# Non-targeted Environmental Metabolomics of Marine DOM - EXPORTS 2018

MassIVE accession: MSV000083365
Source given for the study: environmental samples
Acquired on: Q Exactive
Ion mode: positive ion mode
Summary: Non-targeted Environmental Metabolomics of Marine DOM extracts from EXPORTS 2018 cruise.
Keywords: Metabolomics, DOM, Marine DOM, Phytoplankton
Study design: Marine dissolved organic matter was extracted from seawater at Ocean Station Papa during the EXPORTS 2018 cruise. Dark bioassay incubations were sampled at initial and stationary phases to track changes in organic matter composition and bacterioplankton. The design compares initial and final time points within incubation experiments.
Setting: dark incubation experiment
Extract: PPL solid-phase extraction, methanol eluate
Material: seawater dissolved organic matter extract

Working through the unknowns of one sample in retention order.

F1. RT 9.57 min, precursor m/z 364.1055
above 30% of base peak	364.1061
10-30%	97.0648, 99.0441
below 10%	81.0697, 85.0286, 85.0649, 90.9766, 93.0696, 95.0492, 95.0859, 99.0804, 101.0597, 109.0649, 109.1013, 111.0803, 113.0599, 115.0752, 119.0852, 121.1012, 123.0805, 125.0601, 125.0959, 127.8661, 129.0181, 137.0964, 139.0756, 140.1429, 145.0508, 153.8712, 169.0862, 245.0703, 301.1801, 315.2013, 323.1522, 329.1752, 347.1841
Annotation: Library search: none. Tentative formulas, best first: C16H19N3O5P+, score 0.17. Fragments with one fitting formula: 169.0862 C9H13O3+, 145.0508 C7H5N4+, 139.0756 C8H11O2+, 137.0964 C9H13O+, 129.0181 C5H5O4+, 125.0959 C8H13O+, 125.0601 C7H9O2+, 123.0805 C8H11O+, 121.1012 C9H13+, 119.0852 C9H11+, 115.0752 C6H11O2+, 113.0599 C6H9O2+, 111.0803 C7H11O+, 109.1013 C8H13+, 109.0649 C7H9O+, 101.0597 C5H9O2+, 99.0804 C6H11O+, 99.0441 C5H7O2+, 97.0648 C6H9O+, 95.0859 C7H11+, 95.0492 C6H7O+, 93.0696 C7H9+, 85.0649 C5H9O+, 85.0286 C4H5O2+, 81.0697 C6H9+.

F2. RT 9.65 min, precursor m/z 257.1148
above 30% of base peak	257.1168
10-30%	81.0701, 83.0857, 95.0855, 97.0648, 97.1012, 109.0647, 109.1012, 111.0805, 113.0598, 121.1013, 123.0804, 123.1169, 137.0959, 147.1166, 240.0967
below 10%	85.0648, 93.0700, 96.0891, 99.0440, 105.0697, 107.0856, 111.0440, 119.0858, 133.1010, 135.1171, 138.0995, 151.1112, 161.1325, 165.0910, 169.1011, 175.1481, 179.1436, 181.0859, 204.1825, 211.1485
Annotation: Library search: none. Tentative formulas, best first: C9H22O6P+, score 0.35. Fragments with one fitting formula: 165.0910 C10H13O2+, 161.1325 C12H17+, 147.1166 C11H15+, 137.0959 C9H13O+, 135.1171 C10H15+, 133.1010 C10H13+, 123.1169 C9H15+, 123.0804 C8H11O+, 121.1013 C9H13+, 119.0858 C9H11+, 113.0598 C6H9O2+, 111.0805 C7H11O+, 111.0440 C6H7O2+, 109.1012 C8H13+, 109.0647 C7H9O+, 107.0856 C8H11+, 105.0697 C8H9+, 99.0440 C5H7O2+, 97.1012 C7H13+, 97.0648 C6H9O+, 95.0855 C7H11+, 93.0700 C7H9+, 85.0648 C5H9O+, 83.0857 C6H11+, 81.0701 C6H9+.

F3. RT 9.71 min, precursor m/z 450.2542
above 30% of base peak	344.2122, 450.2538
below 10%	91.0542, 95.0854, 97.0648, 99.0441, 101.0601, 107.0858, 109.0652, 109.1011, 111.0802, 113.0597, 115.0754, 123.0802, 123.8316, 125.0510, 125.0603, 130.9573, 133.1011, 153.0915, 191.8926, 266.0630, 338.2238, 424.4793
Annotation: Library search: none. No confident formula. Fragments with one fitting formula: 123.0802 C8H11O+, 113.0597 C6H9O2+, 99.0441 C5H7O2+, 97.0648 C6H9O+, 95.0854 C7H11+.
